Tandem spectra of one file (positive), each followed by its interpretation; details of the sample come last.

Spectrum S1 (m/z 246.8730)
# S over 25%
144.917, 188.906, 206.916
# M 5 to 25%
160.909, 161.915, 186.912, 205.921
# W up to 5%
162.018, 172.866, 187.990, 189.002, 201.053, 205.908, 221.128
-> Reads as inorganic or metal-containing ion. tR 527 s.

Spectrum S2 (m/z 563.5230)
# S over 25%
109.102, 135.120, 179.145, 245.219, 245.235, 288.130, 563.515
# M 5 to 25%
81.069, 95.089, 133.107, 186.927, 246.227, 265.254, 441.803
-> Fragments with one fitting formula: 109.102 C8H13+. No formula scored well. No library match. tR 516 s.

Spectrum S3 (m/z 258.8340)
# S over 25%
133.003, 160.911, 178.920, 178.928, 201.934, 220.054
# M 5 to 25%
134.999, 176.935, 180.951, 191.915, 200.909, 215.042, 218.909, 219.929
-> Reads as inorganic or metal-containing ion. tR 527 s.

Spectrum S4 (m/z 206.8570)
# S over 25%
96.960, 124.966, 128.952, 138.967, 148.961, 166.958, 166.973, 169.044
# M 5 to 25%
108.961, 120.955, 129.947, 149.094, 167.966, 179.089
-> Reads as inorganic or metal-containing ion. tR 526 s.

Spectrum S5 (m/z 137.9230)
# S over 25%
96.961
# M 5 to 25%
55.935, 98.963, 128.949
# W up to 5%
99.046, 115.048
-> Reads as inorganic or metal-containing ion. tR 525 s.

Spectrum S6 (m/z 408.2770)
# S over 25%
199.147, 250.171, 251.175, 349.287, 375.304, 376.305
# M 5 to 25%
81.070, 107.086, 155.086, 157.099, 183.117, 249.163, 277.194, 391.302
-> Fragments with one fitting formula: 155.086 C12H11+, 107.086 C8H11+, 81.070 C6H9+. No formula scored well. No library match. tR 515 s.

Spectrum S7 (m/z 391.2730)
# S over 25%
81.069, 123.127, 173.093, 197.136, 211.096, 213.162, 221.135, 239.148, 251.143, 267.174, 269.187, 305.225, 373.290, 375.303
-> Fragments with one fitting formula: 173.093 C7H13N2O3+. No formula scored well. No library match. tR 513 s.

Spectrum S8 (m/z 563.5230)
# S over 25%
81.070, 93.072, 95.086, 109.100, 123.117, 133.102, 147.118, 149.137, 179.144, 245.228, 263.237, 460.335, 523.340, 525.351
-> Fragments with one fitting formula: 123.117 C9H15+, 95.086 C7H11+, 81.070 C6H9+. No formula scored well. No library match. tR 514 s.

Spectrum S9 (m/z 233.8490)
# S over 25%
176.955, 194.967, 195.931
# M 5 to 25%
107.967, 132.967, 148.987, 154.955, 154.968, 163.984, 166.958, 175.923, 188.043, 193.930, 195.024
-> Reads as inorganic or metal-containing ion. tR 525 s.

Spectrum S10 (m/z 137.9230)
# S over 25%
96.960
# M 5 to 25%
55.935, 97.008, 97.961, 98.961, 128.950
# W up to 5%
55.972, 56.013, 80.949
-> Reads as inorganic or metal-containing ion. tR 524 s.

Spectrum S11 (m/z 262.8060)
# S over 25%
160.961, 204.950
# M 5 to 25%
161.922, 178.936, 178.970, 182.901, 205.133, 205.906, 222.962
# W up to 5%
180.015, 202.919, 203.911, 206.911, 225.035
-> Reads as inorganic or metal-containing ion. tR 527 s.

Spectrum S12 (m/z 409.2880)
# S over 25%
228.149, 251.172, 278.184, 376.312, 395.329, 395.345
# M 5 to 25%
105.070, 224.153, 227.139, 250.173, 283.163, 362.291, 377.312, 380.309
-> Fragments with one fitting formula: 105.070 C8H9+. No formula scored well. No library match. tR 514 s.

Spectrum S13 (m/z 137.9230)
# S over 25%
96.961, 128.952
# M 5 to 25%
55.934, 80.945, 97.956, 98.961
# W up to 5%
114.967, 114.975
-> Reads as inorganic or metal-containing ion. tR 524 s.

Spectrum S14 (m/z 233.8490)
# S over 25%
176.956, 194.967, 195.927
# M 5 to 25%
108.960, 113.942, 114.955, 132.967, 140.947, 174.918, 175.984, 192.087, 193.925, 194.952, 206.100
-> Best ion formula, uncertain: C4BrCl2NNa+. Some main peaks are unassigned, so the spectrum may be mixed. tR 523 s.

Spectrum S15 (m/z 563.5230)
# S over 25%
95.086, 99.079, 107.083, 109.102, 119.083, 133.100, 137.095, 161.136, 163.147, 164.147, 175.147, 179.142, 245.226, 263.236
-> Fragments with one fitting formula: 109.102 C8H13+, 95.086 C7H11+. No formula scored well. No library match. tR 515 s.

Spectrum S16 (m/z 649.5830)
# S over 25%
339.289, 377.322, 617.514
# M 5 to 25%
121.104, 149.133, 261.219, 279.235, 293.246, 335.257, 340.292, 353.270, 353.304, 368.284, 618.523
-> Fragments with one fitting formula: 149.133 C11H17+. No formula scored well. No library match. tR 513 s.

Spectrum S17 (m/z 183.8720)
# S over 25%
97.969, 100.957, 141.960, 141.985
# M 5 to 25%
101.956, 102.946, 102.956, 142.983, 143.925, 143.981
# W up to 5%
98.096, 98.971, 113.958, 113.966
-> Reads as inorganic or metal-containing ion. tR 528 s.

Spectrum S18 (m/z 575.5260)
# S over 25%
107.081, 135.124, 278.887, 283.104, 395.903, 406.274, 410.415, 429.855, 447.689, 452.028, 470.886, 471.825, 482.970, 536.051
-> Fragments with one fitting formula: 107.081 C3H11N2O2+. No formula scored well. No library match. tR 522 s.

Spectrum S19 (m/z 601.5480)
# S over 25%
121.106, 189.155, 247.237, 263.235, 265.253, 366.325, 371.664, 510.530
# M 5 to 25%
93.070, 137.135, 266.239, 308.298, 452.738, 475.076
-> Fragments with one fitting formula: 93.070 C7H9+. No formula scored well. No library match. tR 518 s.

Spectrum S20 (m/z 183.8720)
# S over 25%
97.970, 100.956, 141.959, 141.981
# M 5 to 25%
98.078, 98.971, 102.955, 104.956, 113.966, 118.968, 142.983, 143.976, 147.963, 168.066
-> Reads as inorganic or metal-containing ion. tR 527 s.

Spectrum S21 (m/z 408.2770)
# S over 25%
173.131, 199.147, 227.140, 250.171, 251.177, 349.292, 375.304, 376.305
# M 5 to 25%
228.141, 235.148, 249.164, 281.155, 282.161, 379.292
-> No formula scored well. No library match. tR 514 s.

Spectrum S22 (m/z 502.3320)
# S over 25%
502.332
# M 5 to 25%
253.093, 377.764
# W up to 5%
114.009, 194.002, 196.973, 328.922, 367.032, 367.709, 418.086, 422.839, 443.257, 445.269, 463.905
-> Mass differences fit C3H9N to 443.257. No formula scored well. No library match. tR 520 s.

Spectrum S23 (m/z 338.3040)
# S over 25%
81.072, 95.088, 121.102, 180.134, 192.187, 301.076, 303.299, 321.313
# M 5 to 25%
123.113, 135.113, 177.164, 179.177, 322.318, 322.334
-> Fragments with one fitting formula: 135.113 C5H15N2O2+, 121.102 C9H13+. No formula scored well. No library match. tR 515 s.

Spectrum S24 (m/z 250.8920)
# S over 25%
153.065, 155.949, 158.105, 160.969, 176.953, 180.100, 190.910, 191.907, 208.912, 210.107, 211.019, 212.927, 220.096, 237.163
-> No formula scored well. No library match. tR 526 s.

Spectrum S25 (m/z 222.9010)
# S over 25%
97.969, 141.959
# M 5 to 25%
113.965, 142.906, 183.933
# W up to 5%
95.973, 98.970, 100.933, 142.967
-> Reads as inorganic or metal-containing ion. tR 527 s.

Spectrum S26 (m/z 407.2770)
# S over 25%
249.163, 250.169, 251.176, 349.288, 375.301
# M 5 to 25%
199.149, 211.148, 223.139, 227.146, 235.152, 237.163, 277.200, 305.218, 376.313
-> No formula scored well. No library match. tR 515 s.

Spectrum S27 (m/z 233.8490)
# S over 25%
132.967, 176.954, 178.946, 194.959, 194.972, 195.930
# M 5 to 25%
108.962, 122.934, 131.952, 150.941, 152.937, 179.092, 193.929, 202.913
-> Best ion formula, uncertain: C4BrCl2NNa+. Some main peaks are unassigned, so the spectrum may be mixed. tR 524 s.

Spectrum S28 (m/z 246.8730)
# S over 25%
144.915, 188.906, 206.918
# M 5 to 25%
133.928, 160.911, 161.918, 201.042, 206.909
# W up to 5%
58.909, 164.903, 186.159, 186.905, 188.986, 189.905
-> Reads as inorganic or metal-containing ion. tR 526 s.

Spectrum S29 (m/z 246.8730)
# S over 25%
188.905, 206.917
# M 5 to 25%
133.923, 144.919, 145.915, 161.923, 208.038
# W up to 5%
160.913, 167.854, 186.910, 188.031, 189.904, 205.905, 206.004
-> Reads as inorganic or metal-containing ion. tR 528 s.

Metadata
Organism or sample type: Lecanicillium psalliotae
Instrument: Xevo TQ MS
This injection: strain: H35; medium: brown rice
Dataset: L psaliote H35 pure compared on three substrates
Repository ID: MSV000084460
